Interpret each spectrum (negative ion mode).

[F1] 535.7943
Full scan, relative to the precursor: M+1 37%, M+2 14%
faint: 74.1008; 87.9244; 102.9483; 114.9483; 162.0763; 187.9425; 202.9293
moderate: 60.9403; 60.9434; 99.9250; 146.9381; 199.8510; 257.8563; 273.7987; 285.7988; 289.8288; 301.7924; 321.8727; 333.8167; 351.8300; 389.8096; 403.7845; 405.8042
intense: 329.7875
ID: Likely inorganic or metal-containing ion. Estimated probability 0.80. Eluted at 14.5 min.

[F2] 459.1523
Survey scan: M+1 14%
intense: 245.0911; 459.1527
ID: Tentative formulas, best first: C21H23N4O8- 0.37. Eluted at 14.9 min.

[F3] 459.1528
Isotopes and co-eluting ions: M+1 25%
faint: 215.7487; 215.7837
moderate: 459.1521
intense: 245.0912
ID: Tentative formulas, best first: C21H23N4O8- 0.24. Eluted at 14.7 min.

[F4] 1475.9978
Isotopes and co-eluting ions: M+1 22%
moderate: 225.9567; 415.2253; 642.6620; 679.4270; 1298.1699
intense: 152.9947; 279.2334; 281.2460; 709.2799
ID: Ion formula probably C83H145O17P2-. A better scan would help confirm this. Eluted at 14.8 min.

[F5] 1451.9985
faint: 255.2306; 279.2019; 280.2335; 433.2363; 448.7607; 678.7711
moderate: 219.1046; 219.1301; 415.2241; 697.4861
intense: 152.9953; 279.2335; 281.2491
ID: Ion formula probably C81H143O17P2-. What was isolated is the M+2 isotope of that ion. Estimated probability 0.69. Eluted at 14.9 min.

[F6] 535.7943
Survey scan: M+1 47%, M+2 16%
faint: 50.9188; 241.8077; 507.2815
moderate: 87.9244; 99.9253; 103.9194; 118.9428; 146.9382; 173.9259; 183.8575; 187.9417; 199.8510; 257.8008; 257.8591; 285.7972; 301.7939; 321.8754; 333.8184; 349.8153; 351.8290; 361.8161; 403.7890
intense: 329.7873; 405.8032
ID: Likely inorganic or metal-containing ion. Estimated probability 0.80. Eluted at 14.9 min.

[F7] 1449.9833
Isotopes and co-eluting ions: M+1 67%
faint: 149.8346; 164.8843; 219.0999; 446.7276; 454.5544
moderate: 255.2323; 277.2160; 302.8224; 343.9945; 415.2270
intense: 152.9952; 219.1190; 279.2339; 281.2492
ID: Likely formula C81H144O17P2 ([M-H]-, ion C81H143O17P2-). Class: Glycerophospholipids. Estimated probability 0.74. Eluted at 14.7 min.
Annotated peaks: 415.2270 C21H36O6P-; 281.2492 C18H33O2-; 279.2339 C18H31O2-; 219.1190 C17H15-

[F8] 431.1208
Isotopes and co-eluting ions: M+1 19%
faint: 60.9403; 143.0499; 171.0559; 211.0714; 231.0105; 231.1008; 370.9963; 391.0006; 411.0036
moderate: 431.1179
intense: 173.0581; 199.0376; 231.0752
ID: Tentative formulas, best first: C19H19N4O8- 0.25. Eluted at 14.5 min.

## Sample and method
Species: Danio rerio
MS platform: Thermo Q Exactive HF-X Orbitrap
Preparation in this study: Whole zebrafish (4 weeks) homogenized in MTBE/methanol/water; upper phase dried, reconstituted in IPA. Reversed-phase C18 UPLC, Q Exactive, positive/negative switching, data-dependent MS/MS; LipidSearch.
Time: 4 weeks
Genotype: tango2 mutant
Method: reversed phase C18, positive/negative switching, lipidomics
Material: muscle
This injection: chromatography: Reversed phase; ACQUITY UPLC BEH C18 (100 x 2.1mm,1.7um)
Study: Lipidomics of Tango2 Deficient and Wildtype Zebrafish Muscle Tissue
